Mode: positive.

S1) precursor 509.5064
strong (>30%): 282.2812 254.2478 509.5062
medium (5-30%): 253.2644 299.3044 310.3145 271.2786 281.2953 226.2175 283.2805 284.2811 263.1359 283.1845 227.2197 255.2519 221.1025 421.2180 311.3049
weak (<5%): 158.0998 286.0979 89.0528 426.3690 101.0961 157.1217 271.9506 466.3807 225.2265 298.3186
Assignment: Best ion formula, uncertain: C32H65N2O2+. A better scan would help confirm this. Eluted at 9.7 min.

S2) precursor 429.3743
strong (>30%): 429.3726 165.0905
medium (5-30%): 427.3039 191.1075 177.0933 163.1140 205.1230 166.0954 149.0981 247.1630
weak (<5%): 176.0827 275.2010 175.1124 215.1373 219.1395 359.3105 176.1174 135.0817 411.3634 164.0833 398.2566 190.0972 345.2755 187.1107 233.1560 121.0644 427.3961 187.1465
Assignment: Ion formula C29H49O2+; adduct and structure open. A better scan would help confirm this. Eluted at 9.7 min.

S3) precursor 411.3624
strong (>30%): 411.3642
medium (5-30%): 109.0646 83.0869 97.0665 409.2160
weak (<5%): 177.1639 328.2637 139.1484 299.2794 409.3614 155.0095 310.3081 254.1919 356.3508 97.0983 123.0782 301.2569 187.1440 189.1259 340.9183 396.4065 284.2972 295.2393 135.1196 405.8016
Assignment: Low-mass fragments fit 139.1484 C10H19+, 109.0646 C7H9O+. No formula scored well. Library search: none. Eluted at 9.7 min.

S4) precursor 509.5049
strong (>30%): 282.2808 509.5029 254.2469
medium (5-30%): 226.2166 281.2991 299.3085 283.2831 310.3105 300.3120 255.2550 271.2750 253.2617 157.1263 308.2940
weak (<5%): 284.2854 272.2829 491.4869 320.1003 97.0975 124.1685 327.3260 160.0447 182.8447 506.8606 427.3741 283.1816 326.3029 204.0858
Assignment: Best ion formula, uncertain: C32H65N2O2+. A better scan would help confirm this. Eluted at 9.7 min.

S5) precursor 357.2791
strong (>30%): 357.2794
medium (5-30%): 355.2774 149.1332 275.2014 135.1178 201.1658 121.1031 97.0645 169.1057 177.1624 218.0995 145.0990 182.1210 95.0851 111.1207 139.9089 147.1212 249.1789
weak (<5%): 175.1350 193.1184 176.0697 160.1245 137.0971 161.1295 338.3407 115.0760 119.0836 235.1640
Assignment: Ion formula C24H37O2+; adduct and structure open. A better scan would help confirm this. Eluted at 9.7 min.

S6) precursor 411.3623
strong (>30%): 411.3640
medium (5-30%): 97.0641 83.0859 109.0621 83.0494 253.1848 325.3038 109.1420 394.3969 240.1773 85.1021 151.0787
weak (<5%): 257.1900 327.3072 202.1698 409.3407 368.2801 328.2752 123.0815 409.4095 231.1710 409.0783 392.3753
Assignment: Low-mass fragments fit 83.0859 C6H11+, 83.0494 C5H7O+. No formula scored well. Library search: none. Eluted at 9.7 min.

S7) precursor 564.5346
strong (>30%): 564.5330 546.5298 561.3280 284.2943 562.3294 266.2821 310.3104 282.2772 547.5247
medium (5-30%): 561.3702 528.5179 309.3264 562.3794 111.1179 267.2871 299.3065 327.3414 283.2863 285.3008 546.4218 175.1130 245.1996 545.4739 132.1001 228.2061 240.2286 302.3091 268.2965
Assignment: Ion formula C36H70NO3+; adduct and structure open. Eluted at 9.7 min.

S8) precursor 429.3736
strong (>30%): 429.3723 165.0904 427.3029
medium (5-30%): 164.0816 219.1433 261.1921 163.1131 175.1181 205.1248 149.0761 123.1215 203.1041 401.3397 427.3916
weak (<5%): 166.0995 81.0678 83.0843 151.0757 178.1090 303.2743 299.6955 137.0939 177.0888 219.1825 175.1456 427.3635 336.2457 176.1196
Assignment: Best ion formula, uncertain: C29H49O2+. Eluted at 9.7 min.

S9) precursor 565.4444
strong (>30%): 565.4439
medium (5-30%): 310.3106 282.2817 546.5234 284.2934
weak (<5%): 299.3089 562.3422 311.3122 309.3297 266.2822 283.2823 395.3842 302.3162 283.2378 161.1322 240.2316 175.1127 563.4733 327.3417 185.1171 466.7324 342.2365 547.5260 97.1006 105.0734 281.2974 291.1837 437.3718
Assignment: Best ion formula, uncertain: C32H62NaO6+. Another ion of the same compound would help confirm this. Eluted at 9.7 min.

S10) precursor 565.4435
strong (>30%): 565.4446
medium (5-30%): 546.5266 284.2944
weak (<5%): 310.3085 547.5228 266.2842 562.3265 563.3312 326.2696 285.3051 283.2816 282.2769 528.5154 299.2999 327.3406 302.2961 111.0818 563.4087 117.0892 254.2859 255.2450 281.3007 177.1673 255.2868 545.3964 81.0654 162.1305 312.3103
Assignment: Best ion formula, uncertain: C32H62NaO6+. Another ion of the same compound would help confirm this. Eluted at 9.7 min.

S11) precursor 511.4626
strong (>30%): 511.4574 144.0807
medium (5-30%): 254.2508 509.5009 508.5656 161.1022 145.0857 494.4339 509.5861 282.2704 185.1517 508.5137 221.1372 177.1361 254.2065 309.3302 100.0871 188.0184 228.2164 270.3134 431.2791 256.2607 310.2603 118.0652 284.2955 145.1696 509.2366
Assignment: Neutral losses: NH3 to 494.4339. Low-mass fragments fit 145.1696 C8H21N2+, 144.0807 C10H10N+, 118.0652 C8H8N+. Formula candidates: C34H59N2O+, score 0.28. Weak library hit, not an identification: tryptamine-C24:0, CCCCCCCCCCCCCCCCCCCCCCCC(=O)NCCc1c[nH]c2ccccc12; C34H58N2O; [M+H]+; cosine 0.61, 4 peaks. Eluted at 9.7 min.

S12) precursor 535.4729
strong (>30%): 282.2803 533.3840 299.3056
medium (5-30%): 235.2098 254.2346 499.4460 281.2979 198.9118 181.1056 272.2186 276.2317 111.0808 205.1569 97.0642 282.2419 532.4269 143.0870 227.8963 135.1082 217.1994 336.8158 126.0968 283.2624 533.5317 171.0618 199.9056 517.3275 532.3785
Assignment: Ion formula C34H63O4+; adduct and structure open. A better scan would help confirm this. Much of the strong signal is not assigned to this ion. Eluted at 9.8 min.

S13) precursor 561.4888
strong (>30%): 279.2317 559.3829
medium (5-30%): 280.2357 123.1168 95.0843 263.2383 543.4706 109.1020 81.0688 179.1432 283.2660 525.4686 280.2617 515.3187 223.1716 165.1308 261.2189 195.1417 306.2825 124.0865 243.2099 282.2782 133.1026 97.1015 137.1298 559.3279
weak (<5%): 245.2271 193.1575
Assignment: Ion formula C36H65O4+; adduct and structure open. A better scan would help confirm this. Eluted at 9.8 min.
Peak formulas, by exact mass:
81.0688 = C6H9+
95.0843 = C7H11+
97.1015 = C7H13+
123.1168 = C9H15+
179.1432 = C12H19O+
193.1575 = C13H21O+
243.2099 = C18H27+
279.2317 = C18H31O2+

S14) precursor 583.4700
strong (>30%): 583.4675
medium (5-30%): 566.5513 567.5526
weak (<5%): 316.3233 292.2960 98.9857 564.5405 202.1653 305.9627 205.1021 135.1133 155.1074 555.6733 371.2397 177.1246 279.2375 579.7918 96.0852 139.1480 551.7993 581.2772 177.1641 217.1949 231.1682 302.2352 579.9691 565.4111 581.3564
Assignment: Best ion formula, uncertain: C36H64NaO4+. Another ion of the same compound would help confirm this. Eluted at 9.8 min.

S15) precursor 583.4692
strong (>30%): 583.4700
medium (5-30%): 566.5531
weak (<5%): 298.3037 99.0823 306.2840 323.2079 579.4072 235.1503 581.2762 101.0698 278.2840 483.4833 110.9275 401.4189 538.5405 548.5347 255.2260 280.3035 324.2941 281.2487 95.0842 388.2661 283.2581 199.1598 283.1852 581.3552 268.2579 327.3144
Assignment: Ion formula C36H64NaO4+; adduct and structure open. Another ion of the same compound would help confirm this. Eluted at 9.9 min.

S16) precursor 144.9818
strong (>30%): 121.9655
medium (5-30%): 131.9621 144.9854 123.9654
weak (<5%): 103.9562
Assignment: Reads as inorganic or metal-containing ion. Eluted at 9.9 min.

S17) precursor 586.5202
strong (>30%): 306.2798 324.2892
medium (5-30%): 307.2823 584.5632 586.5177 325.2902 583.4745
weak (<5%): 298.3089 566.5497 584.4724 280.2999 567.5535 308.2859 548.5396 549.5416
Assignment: C38H68NO3+; most likely C38H67NO3 as [M+H]+. No structure assigned. Eluted at 9.9 min.

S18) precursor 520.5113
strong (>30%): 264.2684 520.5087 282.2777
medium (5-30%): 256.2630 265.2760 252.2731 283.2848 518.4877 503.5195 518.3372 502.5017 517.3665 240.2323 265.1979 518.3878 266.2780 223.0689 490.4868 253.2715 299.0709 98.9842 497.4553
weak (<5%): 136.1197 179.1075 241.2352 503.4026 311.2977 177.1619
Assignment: Ion formula C34H66NO2+; adduct and structure open. A better scan would help confirm this. Eluted at 9.9 min.
Peak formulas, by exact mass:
240.2323 = C15H30NO+
256.2630 = C16H34NO+
264.2684 = C18H34N+
282.2777 = C18H36NO+
520.5087 = C34H66NO2+ precursor

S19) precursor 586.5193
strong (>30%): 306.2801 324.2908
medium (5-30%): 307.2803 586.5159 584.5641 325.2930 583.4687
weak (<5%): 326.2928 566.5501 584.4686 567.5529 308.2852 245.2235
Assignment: Best ion formula, uncertain: C36H69NNaO3+. Another ion of the same compound would help confirm this. Eluted at 9.9 min.

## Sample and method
Source: Homo sapiens
Instrument: maXis impact HD
Preparation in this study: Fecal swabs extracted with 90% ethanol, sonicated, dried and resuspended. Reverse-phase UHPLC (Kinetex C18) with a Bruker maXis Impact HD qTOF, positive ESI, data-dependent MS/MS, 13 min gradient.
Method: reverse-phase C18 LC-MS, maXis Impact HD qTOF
Material: stool (fecal swab)
Extract: 90% ethanol-water
Title: American Gut Phase 1 - Metabolomics
Repository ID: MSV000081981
